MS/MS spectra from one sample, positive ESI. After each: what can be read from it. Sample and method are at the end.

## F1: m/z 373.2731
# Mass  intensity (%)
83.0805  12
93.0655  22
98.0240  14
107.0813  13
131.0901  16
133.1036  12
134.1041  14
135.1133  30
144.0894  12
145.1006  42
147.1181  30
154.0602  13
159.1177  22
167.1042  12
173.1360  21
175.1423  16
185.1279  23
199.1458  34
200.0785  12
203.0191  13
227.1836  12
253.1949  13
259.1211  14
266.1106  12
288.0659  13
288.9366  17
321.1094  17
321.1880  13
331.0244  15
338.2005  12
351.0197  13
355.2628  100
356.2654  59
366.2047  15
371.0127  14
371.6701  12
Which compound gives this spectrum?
The ion is C24H37O3+. Some main peaks are unassigned, so the spectrum may be mixed. It comes off at 3.4 min.

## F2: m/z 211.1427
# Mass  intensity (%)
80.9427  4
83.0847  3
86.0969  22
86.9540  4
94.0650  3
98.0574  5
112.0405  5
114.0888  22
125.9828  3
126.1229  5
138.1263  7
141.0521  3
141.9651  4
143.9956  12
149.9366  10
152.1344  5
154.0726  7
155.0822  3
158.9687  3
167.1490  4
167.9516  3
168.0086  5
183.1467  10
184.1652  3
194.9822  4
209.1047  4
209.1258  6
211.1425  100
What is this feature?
[M+H]+ of C11H18N2O2; a weak lead is Cyclo(proline-leucine), CC(C)CC1NC(=O)C2CCCN2C1=O or something close to it. It comes off at 3.3 min.

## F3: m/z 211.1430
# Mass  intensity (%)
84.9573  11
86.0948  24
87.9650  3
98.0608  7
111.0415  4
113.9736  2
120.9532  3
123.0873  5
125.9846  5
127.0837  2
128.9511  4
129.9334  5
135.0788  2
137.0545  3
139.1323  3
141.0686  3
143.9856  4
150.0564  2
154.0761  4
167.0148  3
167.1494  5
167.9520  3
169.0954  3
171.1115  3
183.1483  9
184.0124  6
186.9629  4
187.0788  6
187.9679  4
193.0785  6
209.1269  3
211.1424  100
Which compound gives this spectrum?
Tentative composition C11H19N2O2+. It comes off at 3.3 min.

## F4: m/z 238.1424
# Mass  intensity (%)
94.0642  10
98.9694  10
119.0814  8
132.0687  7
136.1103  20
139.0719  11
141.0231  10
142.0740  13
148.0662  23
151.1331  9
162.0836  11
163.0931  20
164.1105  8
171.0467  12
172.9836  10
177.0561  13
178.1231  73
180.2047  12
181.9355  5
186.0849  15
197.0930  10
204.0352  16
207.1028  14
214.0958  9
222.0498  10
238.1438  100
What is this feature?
The ion is C13H20NO3+. This scan alone may not settle the call. It comes off at 3.4 min.

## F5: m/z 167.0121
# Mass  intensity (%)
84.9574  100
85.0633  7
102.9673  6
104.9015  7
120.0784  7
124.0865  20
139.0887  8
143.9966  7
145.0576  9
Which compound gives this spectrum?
Likely inorganic or metal-containing ion. This scan alone may not settle the call. It comes off at 3.4 min.

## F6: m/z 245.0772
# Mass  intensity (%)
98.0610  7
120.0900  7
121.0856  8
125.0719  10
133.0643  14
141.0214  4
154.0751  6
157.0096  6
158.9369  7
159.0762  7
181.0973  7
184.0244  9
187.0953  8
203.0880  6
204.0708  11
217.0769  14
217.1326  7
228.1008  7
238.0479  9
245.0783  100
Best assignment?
Tentative composition C12H14NaO4+. This scan alone may not settle the call. It comes off at 3.5 min.

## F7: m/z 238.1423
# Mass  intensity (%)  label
97.1014  7  C7H13+
106.0665  10
107.0843  11  C8H11+
113.0972  9
130.0651  8  C9H8N+
135.1005  7  C6H15O3+
136.1134  17
141.0776  15
161.0716  8
162.0772  7
162.1094  9
178.1217  79  C11H16NO+ (C2H4O2 lost)
181.1320  7
207.0244  10
207.1025  14  C12H15O3+ (CH5N lost)
215.0411  9
218.1145  11
229.0444  8
238.1434  100  precursor
Identity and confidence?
Ion C13H20NO3+, likely [M+H]+ of C13H19NO3; structure open. This scan alone may not settle the call. It comes off at 3.4 min.

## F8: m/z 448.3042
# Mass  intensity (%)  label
76.0387  16  C2H6NO2+
86.0962  4
107.0864  4  C8H11+
121.1015  4  C9H13+
147.1162  5  C11H15+
155.0316  4
157.0652  4
157.0986  6
159.1132  10
161.1276  6
213.1629  5  C16H21+
215.1735  5
217.1519  4
223.1441  3
249.0171  4
255.1712  7
263.1761  5
278.1965  4
302.1868  5
319.2401  4  C24H31+
320.2431  5  C16H34NO5+
337.2487  25
337.2822  6
355.2625  12  C24H35O2+ (C2H7NO3 lost)
356.2861  4
356.3081  4
409.2608  4
412.2776  25
413.2858  14
417.8584  4
430.2953  100  C26H40NO4+ (H2O lost)
431.2994  21
432.2970  8
433.2551  4
445.2774  4
448.3038  20  precursor
Identity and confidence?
The ion is C26H42NO5+. This scan alone may not settle the call. It comes off at 3.3 min.
Structure candidates, most likely first: 13% 7-oxo-glycolithocholate, CC(CCC(=O)NCC(=O)O)C1CCC2C3C(=O)CC4CC(O)CCC4(C)C3CCC12C as [M+H]+; 4% CC(CCC(=O)NCC(=O)O)C1CCC2C3(O)CCC4CC(O)CCC4(C)C3CC(O)C12C as [M+H-H2O]+; 83% other

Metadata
Study organism: Homo sapiens
Mass spectrometer: maXis
Preparation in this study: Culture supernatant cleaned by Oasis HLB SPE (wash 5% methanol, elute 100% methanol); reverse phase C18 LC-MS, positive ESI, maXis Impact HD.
Extract: SPE, 100% methanol elution
Method: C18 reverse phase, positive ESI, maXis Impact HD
Material: culture supernatant
Setting: anaerobic
Medium: reinforced clostridial medium
Dataset: HMP cultures full set
Repository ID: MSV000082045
